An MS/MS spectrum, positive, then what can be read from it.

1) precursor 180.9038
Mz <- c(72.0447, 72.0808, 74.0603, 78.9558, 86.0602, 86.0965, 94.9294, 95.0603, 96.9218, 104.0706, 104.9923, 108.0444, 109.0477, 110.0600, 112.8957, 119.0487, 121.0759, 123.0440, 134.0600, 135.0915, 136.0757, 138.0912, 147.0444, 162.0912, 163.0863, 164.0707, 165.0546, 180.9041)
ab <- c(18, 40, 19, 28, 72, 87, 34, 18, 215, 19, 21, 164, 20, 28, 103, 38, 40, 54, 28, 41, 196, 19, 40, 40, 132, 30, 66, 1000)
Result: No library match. No confident formula. RT 0.3 min.

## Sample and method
Species: Homo sapiens
MS platform: Q Exactive
Preparation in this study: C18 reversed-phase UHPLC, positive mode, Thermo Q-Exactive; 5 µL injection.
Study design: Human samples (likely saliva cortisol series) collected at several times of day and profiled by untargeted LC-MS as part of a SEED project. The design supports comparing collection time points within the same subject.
Sample metadata: time: 19:00; method: C18 reversed-phase, positive mode, Q Exactive
Title: SEED - - part 1 Jan 2018
Repository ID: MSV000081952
